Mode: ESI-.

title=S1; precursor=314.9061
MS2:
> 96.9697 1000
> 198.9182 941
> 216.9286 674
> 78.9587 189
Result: Likely inorganic or metal-containing ion. Confidence 0.80.

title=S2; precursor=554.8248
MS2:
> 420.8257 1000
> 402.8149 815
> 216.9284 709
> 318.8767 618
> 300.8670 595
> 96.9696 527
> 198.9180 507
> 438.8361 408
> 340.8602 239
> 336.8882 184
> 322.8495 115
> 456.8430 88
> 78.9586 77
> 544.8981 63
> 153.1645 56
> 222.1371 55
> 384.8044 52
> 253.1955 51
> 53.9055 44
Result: Likely inorganic or metal-containing ion. Confidence 0.80.

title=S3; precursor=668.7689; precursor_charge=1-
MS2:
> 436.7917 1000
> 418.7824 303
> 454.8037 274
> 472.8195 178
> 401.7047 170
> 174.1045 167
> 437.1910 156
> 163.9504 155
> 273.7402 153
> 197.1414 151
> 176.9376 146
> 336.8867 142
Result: Likely inorganic or metal-containing ion. Confidence 0.65.

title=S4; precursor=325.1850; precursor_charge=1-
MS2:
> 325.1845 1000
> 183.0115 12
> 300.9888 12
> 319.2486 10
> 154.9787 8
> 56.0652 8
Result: Ion formula probably C18H29O3S-.

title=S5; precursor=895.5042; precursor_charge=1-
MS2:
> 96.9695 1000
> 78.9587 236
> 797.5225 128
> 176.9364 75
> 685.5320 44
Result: Reads as salt cluster ion (C2H7NO8Cl11P2Na12-). Confidence 0.53.

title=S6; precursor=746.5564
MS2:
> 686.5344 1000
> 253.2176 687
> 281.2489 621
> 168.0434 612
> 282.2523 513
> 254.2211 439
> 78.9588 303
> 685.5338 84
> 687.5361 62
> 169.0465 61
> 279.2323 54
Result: The ion is C40H78N2O8P-. The selected precursor is its M+1 isotope peak. Confidence 0.91.

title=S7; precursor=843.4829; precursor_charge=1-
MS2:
> 281.2487 1000 (C18H33O2-)
> 253.2169 792 (C16H29O2-)
> 745.4990 284
> 96.9600 202
> 255.2334 125 (C16H31O2-)
> 152.9966 121
> 334.1327 117
> 271.2727 100
> 84.9377 98
> 144.9431 94
> 104.1015 88
Result: Likely the lipid PI 32:1 (C41H77O13P, [M+Cl]-). Another ion of the same compound would help confirm this. Confidence 0.86.

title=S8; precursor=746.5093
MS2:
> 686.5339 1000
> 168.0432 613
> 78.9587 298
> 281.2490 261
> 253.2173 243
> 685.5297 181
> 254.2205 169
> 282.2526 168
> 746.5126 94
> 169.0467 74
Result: The ion is C40H74O10P-. The selected precursor is its M+1 isotope peak.

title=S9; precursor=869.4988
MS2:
> 281.2492 1000 (C18H33O2-)
> 279.2321 940 (C18H31O2-)
> 96.9599 425
> 771.5193 408 (C43H76ClO9- loss of H3PO4)
> 602.0099 68
> 423.4817 68
> 393.4064 61
> 280.8247 61
> 544.6300 61
> 286.0085 59
> 241.1283 58
> 505.9103 58
> 463.8691 57
> 238.2113 56
> 147.1025 54 (C7H15O3-)
Result: Likely the lipid PI 34:2 (C43H79O13P, [M+Cl]-). Another ion of the same compound would help confirm this. Confidence 0.90.

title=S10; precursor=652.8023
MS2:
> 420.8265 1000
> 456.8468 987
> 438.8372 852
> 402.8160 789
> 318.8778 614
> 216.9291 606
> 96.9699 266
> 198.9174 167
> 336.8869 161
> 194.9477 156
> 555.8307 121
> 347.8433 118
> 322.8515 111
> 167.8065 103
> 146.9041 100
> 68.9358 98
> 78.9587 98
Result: Likely inorganic or metal-containing ion. Confidence 0.80.

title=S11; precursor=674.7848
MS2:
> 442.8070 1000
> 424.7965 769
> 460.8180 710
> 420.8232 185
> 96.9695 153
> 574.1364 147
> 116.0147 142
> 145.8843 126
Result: Likely inorganic or metal-containing ion. Confidence 0.80.

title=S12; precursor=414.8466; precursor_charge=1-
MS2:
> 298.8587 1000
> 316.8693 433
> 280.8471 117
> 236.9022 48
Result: Likely inorganic or metal-containing ion. Confidence 0.80.

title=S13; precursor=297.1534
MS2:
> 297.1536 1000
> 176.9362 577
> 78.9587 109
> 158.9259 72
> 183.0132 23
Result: Likely inorganic or metal-containing ion. Confidence 0.80.

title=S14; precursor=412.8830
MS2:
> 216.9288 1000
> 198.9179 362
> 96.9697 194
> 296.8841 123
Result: Likely inorganic or metal-containing ion. Confidence 0.80.

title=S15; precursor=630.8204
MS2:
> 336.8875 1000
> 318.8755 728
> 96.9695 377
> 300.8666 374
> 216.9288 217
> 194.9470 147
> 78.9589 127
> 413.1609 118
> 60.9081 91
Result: Likely inorganic or metal-containing ion. Confidence 0.80.

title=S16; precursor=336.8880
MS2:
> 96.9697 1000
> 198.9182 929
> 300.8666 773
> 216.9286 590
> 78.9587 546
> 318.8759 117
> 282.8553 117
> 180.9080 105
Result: Likely inorganic or metal-containing ion. Confidence 0.80.

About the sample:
Organism: Homo sapiens
MS platform: Thermo Q Exactive Orbitrap
Method: negative polarity, reversed-phase C18
Material: LNCaP AI cells
Strain: LNCaP AI
Extract: butanol-methanol (1:1)
This injection: chromatography: Reversed phase; Acquity CSH C18 (100 x 2.1mm, 1.7um)
Study: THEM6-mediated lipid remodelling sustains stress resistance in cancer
